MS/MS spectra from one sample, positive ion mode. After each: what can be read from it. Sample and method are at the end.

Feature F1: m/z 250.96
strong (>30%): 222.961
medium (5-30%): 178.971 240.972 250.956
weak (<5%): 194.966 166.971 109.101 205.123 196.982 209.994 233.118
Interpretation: Reads as inorganic or metal-containing ion. Estimated probability 0.80. Eluted at 493 s.

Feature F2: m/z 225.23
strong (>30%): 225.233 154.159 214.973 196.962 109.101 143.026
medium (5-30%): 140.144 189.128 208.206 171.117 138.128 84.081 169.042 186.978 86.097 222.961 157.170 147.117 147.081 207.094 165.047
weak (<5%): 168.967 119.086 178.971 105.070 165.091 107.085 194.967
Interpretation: Unknown. Eluted at 495 s.

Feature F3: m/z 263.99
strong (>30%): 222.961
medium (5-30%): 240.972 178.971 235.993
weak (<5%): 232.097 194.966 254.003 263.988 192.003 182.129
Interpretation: Reads as inorganic or metal-containing ion. Estimated probability 0.80. Eluted at 495 s.

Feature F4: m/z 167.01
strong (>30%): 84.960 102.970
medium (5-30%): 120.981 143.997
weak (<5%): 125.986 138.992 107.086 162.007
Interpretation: Probably not a sample metabolite as such: calcium adduct ion, CaC3H8N2O2Na+. Estimated probability 0.86. Eluted at 497 s.

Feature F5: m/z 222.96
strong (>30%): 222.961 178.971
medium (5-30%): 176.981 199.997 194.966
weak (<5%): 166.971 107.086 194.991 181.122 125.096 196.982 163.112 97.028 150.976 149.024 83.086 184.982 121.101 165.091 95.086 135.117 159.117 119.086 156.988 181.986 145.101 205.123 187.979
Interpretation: Reads as inorganic or metal-containing ion. A better scan would help confirm this. Estimated probability 0.78. Eluted at 498 s.

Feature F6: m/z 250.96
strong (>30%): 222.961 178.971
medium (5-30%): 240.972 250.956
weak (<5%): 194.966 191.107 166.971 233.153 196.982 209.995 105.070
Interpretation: Reads as inorganic or metal-containing ion. Estimated probability 0.80. Eluted at 498 s.

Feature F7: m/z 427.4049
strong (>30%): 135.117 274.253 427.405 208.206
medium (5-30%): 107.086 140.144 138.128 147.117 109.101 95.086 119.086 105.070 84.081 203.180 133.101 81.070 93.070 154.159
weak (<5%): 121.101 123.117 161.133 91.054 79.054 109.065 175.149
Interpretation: By mass alone: 154.159 C10H20N+, 147.117 C11H15+, 140.144 C9H18N+, 138.128 C9H16N+, 135.117 C10H15+, 133.101 C10H13+, 119.086 C9H11+, 109.101 C8H13+, 107.086 C8H11+, 105.070 C8H9+, 95.086 C7H11+, 93.070 C7H9+, 84.081 C5H10N+, 81.070 C6H9+. Eluted at 499 s.

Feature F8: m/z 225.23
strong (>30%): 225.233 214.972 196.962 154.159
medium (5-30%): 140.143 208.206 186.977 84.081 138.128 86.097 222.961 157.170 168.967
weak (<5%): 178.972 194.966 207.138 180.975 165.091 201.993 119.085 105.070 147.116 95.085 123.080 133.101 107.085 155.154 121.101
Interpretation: Not annotated. Eluted at 501 s.

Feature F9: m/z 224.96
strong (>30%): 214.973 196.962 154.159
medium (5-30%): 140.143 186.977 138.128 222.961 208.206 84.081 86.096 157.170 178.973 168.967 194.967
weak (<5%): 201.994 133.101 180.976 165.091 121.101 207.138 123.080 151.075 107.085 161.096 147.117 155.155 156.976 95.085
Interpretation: Reads as inorganic or metal-containing ion. A better scan would help confirm this. Estimated probability 0.78. Eluted at 501 s.

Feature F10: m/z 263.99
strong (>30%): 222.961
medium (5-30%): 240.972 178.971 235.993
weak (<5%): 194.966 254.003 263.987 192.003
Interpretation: Reads as inorganic or metal-containing ion. Estimated probability 0.80. Eluted at 502 s.

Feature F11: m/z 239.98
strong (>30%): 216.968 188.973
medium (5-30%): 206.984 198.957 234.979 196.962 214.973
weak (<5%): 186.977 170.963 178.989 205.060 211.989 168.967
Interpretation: Reads as inorganic or metal-containing ion. Estimated probability 0.80. Eluted at 502 s.

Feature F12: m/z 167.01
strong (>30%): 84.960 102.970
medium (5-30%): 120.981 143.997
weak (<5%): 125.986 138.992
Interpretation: Probably not a sample metabolite as such: calcium adduct ion, CaC3H8N2O2Na+. Estimated probability 0.86. Eluted at 503 s.

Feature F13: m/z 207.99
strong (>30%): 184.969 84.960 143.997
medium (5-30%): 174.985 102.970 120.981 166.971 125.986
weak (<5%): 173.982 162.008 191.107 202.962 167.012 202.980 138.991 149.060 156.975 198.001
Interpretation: Reads as inorganic or metal-containing ion. Estimated probability 0.80. Eluted at 504 s.

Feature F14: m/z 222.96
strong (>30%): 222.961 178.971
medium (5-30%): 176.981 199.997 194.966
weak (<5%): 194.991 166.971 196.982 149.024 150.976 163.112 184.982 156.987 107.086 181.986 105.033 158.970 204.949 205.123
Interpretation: Reads as inorganic or metal-containing ion. Estimated probability 0.80. Eluted at 504 s.

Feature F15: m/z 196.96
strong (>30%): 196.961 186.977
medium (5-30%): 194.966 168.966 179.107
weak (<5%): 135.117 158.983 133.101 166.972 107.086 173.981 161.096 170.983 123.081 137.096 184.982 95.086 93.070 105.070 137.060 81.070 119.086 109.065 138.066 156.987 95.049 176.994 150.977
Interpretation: Reads as inorganic or metal-containing ion. A better scan would help confirm this. Estimated probability 0.78. Eluted at 505 s.

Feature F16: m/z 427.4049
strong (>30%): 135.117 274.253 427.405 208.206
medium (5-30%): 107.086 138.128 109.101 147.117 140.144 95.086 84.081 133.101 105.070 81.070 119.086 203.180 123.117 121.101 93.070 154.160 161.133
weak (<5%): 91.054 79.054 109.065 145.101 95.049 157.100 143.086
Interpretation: By mass alone: 161.133 C12H17+, 154.160 C10H20N+, 147.117 C11H15+, 140.144 C9H18N+, 138.128 C9H16N+, 135.117 C10H15+, 133.101 C10H13+, 123.117 C9H15+, 121.101 C9H13+, 119.086 C9H11+, 109.101 C8H13+, 107.086 C8H11+, 105.070 C8H9+, 95.086 C7H11+, 93.070 C7H9+, 84.081 C5H10N+, 81.070 C6H9+. Eluted at 505 s.

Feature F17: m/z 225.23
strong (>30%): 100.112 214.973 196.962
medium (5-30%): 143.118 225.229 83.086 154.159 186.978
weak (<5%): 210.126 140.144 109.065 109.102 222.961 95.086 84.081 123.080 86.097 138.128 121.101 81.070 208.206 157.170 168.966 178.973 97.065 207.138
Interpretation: No confident match or formula. Eluted at 507 s.

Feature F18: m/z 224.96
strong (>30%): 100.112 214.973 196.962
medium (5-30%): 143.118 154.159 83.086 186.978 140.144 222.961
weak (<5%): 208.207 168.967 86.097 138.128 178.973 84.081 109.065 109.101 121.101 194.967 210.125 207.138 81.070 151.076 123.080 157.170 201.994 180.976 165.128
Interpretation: Reads as inorganic or metal-containing ion. A better scan would help confirm this. Estimated probability 0.78. Eluted at 509 s.

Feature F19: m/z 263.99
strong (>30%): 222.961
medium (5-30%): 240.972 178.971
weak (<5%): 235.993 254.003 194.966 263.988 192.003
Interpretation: Reads as inorganic or metal-containing ion. Estimated probability 0.80. Eluted at 509 s.

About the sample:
Organism listed for the study: Pseudonitzschia
Instrument: Q-Exactive
Setting: coastal seawater site
Extract: unfiltered
Material: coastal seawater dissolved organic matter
Data set: Pseudonitzschia Metabolomes
